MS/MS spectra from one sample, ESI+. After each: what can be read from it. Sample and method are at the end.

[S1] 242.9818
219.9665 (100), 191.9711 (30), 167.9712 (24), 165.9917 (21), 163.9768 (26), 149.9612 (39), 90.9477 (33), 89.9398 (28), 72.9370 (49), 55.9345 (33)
Reads as inorganic or metal-containing ion. (p = 0.80). Retention 1.1 min.

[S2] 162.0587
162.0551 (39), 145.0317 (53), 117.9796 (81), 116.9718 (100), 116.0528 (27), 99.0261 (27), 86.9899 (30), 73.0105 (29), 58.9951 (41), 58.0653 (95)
C6H12NO2S+; most likely C6H11NO2S as [M+H]+. No structure assigned. Class: Carboxylic acids and derivatives. (p = 0.93). Retention 1.3 min.
Ranked candidates for C6H11NO2S [M+H]+: CC1(C)NC(C(=O)O)CS1 (36%); 2-ethyl-1,3-thiazolidine-4-carboxylic acid, CCC1NC(C(=O)O)CS1 (16%); something else (48%)
Fragment ions: m/z 58.0653 C3H8N+; m/z 58.9951 C2H3S+; m/z 73.0105 C3H5S+; m/z 86.9899 C3H3OS+; m/z 99.0261 C5H7S+; m/z 116.0528 C5H10NS+; m/z 145.0317 C6H9O2S+

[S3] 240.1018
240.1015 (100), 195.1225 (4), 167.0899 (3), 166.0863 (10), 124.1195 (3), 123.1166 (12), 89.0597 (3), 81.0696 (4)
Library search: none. No formula scored well. Low-mass fragments fit 89.0597 C4H9O2+, 81.0696 C6H9+. Commonly read as 89.0597 (polyethylene glycol unit), though other structures fit. Retention 1.4 min.

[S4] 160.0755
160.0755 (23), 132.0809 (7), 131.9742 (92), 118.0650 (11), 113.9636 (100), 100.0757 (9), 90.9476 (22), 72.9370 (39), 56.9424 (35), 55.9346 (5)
The ion is C10H10NO+. This scan alone may not settle the call. Some main peaks are unassigned, so the spectrum may be mixed. Retention 1.6 min.

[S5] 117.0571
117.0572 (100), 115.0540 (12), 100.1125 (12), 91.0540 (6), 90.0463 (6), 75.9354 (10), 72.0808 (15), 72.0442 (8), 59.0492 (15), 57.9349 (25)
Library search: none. No formula scored well. Neutral losses: HCN to 90.0463. Retention 2.9 min.

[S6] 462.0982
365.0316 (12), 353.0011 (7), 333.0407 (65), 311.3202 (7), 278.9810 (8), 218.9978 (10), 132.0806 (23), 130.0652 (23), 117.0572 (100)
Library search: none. Candidate ion formulas, none certain: C22H22Cl2N3O4+ (94% of fragment height). Low-mass fragments fit 132.0806 C9H10N+, 130.0652 C9H8N+. Commonly read as 130.0652 (indole methylene), though other structures fit. Retention 2.9 min.

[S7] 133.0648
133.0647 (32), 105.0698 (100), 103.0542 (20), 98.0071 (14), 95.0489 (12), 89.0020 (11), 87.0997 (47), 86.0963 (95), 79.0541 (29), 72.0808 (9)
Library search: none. No formula scored well. Neutral losses: CO to 105.0698, CH2O to 103.0542. Low-mass fragments fit 105.0698 C8H9+, 103.0542 C8H7+, 86.0963 C5H12N+, 79.0541 C6H7+, 72.0808 C4H10N+. Commonly read as 86.0963 (leucine or isoleucine immonium), though other structures fit. Retention 3.7 min.

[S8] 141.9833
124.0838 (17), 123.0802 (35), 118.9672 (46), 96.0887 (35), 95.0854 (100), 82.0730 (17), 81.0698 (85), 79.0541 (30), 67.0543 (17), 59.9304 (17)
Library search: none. No formula scored well. Retention 3.9 min.

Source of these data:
Species: Mus musculus
Instrument: Q Exactive
Extract: 70% methanol
Material: blood serum
Data set: BAAT knockout mouse metabolome
Accession: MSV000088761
